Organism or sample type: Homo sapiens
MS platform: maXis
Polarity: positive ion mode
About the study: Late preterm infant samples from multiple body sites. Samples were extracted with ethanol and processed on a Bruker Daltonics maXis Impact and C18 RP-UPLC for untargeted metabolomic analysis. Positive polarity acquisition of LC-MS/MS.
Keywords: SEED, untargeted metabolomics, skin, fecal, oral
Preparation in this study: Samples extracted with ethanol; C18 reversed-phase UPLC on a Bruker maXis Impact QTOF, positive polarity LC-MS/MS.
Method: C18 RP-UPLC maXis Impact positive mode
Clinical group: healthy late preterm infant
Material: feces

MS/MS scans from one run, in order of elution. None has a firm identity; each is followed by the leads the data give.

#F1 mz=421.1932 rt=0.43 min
strong (>30%): 86.098 [C5H12N+] 157.061 [C6H9N2O3+] 164.107 [C10H14NO+] 175.072 [C6H11N2O4+] 203.067 [C7H11N2O5+] 212.129 [C11H18NO3+] 230.139 [C11H20NO4+] 339.156 387.175
medium (5-30%): 201.123 [C9H17N2O3+]
Call: C16H29N4O9+; most likely C16H28N4O9 as [M+H]+. No structure assigned. Class: Polypeptides. (p = 0.78)

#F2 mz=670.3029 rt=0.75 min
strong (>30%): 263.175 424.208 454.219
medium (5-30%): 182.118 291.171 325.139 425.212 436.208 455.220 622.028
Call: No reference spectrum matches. Tentative formulas, best first: C39H44NO9+ (score 0.34, explains 94%).

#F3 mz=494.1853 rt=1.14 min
strong (>30%): 337.104
medium (5-30%): 253.040 270.071 290.148 338.108 362.129 380.139 477.157 [C19H26N4NaO9+ loss of NH3] 494.185 [C19H29N5NaO9+ (precursor)]
weak (<5%): 156.081
Call: Ion formula probably C19H29N5NaO9+. (p = 0.65)

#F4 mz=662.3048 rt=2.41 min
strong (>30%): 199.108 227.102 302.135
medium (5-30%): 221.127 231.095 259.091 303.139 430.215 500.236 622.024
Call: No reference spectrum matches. No confident formula.

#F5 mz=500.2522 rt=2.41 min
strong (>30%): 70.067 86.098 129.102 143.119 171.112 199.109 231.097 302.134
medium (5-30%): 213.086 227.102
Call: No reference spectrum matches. No confident formula. By mass alone: 86.098 C5H12N+, 70.067 C4H8N+. Possible markers: 86.098 (leucine or isoleucine immonium), 70.067 (proline immonium).

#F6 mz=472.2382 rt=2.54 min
strong (>30%): 86.098 [C5H12N+] 155.117 [C8H15N2O+] 183.112 199.107 227.102 [C10H15N2O4+]
medium (5-30%): 169.134 [C9H17N2O+] 171.113 [C8H15N2O2+] 200.110 261.110 [C10H17N2O6+] 312.189 [C10H26N5O6+]
Call: Ion formula probably C20H34N5O8+. (p = 0.51)

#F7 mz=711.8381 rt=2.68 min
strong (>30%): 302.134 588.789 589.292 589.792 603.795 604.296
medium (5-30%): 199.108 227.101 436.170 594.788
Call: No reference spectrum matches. No confident formula.

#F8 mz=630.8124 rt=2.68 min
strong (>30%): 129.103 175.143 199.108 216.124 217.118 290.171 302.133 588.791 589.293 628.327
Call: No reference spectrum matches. No confident formula.

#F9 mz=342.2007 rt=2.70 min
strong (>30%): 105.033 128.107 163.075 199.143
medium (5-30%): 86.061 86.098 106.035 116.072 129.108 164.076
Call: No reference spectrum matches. No confident formula. By mass alone: 116.072 C5H10NO2+, 86.098 C5H12N+, 86.061 C4H8NO+. Possible markers: 86.098 (leucine or isoleucine immonium).

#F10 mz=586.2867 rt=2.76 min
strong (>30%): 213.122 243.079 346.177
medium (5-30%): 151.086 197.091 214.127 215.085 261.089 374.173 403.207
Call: C26H44N5O8S+; most likely C26H43N5O8S as [M+H]+. No structure assigned. Class: Polypeptides. A better scan would help confirm this. (p = 0.90)

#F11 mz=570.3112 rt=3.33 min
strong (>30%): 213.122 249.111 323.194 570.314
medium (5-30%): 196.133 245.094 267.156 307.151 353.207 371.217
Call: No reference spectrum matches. No confident formula.

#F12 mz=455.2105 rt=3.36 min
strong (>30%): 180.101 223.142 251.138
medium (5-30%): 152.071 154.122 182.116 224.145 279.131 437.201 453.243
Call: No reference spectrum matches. Tentative formulas, best first: C24H31N4O3S+ (score 0.08, explains 96%).

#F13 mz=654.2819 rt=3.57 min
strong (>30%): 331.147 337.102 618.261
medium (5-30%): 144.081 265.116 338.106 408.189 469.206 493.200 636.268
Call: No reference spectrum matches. Tentative formulas, best first: C31H44NO14+ (score 0.31, explains 100%); C37H40N3O8+ (score 0.15, explains 100%). Neutral losses: H2O to 636.268, 2 H2O to 618.261.

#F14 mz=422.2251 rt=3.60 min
strong (>30%): 114.091 [C6H12NO+] 136.076 [C8H10NO+] 178.085 [C10H12NO2+] 181.049 277.151
medium (5-30%): 160.076 [C10H10NO+] 173.058 [C6H9N2O4+] 205.085 208.071 [C9H10N3O3+] 217.086 [C13H13O3+]
Call: Ion formula probably C21H32N3O6+. A better scan would help confirm this. (p = 0.71)

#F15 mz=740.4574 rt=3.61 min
strong (>30%): 89.060 [C4H9O2+] 133.086 [C6H13O3+] 177.110
medium (5-30%): 107.049 [C7H7O+] 221.136 [C17H17+] 268.096 [C16H14NO3+] 430.190 498.197 723.429 740.456
Call: [M+NH4]+ of C32H66O17; best candidate, uncertain: HO-PEG16-OH, OCCOCCOCCOCCOCCOCCOCCOCCOCCOCCOCCOCCOCCOCCOCCOCCO. A better scan would help confirm this. (p = 0.55).
Ranked candidates for C32H66O17 [M+NH4]+: HO-PEG16-OH, OCCOCCOCCOCCOCCOCCOCCOCCOCCOCCOCCOCCOCCOCCOCCOCCO: 55%; something else: 45%
